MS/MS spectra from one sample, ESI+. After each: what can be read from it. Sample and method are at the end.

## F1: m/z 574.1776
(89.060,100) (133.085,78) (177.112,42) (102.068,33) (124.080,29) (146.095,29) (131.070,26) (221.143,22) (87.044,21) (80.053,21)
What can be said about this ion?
By mass alone: 89.060 C4H9O2+, 87.044 C4H7O2+. Often a marker: 89.060 (polyethylene glycol unit); isomers are possible. No confident formula. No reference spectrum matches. Observed at 258 s.

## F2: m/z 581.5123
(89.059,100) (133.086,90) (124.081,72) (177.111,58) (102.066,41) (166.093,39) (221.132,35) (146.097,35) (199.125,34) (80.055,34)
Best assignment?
By mass alone: 146.097 C10H12N+, 89.059 C4H9O2+. Often a marker: 89.059 (polyethylene glycol unit); isomers are possible. No confident formula. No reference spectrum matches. Observed at 258 s.

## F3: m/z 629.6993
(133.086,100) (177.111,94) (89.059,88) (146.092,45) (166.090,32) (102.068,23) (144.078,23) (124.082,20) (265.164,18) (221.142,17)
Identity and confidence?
By mass alone: 89.059 C4H9O2+. Often a marker: 89.059 (polyethylene glycol unit); isomers are possible. No confident formula. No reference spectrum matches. Observed at 261 s.

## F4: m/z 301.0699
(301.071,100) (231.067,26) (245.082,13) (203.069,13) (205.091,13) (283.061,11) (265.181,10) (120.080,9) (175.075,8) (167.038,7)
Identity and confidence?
No confident formula. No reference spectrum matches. Observed at 247 s.

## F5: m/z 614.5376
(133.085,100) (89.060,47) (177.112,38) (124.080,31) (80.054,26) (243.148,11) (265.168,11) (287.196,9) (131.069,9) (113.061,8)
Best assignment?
By mass alone: 89.060 C4H9O2+. Often a marker: 89.060 (polyethylene glycol unit); isomers are possible. No confident formula. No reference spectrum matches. Observed at 261 s.

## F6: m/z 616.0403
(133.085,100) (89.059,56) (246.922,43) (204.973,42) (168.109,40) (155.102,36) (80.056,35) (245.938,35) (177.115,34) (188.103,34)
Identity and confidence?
By mass alone: 89.059 C4H9O2+. Often a marker: 89.059 (polyethylene glycol unit); isomers are possible. No confident formula. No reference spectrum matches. Observed at 260 s.

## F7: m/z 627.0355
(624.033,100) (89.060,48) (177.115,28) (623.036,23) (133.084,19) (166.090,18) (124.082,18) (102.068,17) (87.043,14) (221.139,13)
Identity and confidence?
By mass alone: 89.060 C4H9O2+, 87.043 C4H7O2+. Often a marker: 89.060 (polyethylene glycol unit); isomers are possible. No confident formula. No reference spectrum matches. Observed at 261 s.

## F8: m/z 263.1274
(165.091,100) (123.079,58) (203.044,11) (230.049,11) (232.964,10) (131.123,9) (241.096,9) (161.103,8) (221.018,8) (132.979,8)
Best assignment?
Ion formula probably C15H19O4+. (p = 0.70). Observed at 168 s.

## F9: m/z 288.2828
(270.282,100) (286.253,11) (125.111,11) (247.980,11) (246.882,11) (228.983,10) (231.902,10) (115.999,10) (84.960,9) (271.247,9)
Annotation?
No confident formula. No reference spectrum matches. Observed at 324 s.

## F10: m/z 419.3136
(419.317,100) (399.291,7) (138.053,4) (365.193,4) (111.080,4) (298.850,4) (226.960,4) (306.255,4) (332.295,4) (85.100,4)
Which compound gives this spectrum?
Ion formula probably C24H44NaO4+. This ion alone may not settle the call. Observed at 470 s.

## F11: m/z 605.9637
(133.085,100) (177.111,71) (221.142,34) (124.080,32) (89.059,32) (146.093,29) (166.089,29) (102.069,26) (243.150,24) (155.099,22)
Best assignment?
By mass alone: 89.059 C4H9O2+. Often a marker: 89.059 (polyethylene glycol unit); isomers are possible. No confident formula. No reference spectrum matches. Observed at 253 s.

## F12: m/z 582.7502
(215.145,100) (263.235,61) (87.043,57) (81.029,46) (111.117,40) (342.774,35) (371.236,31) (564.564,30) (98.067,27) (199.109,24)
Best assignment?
By mass alone: 111.117 C8H15+, 87.043 C4H7O2+. No confident formula. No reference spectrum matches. Observed at 531 s.

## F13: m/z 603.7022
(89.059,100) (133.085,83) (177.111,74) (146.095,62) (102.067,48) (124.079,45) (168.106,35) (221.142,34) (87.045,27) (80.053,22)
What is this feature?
By mass alone: 89.059 C4H9O2+, 87.045 C4H7O2+. Often a marker: 89.059 (polyethylene glycol unit); isomers are possible. No confident formula. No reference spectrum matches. Observed at 260 s.

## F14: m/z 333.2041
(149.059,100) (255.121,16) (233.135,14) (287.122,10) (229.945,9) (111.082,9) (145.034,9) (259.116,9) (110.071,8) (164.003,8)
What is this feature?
Ion C20H29O4+, likely [M+H]+ of C20H28O4; structure open. A better scan would help confirm this. (p = 0.75). Observed at 180 s.
Possible structures for C20H28O4 [M+H]+ (probability): Marrubiin, CC1CC2OC(=O)C3(C)CCCC(C)(C23)C1(O)CCc1ccoc1 0.21; CC12CCC3C(CC1=O)(C2)C(=O)CC1C(C)(C(=O)O)CCCC13C 0.04; C=C1C(=O)C23CCC4C(C)(C(=O)O)CCCC4(C)C2CCC1(O)C3 0.04; other 0.71

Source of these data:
Organism: Homo sapiens
Acquired on: impact
Preparation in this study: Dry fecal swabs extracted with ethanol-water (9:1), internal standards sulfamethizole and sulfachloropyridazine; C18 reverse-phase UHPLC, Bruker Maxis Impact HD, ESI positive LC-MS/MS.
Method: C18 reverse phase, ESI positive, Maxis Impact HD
Extract: ethanol-water (9:1)
Clinical group: healthy
Material: feces
Time: day 24
Project: Malawi Legume Study
Keywords: Stool, metabolomics
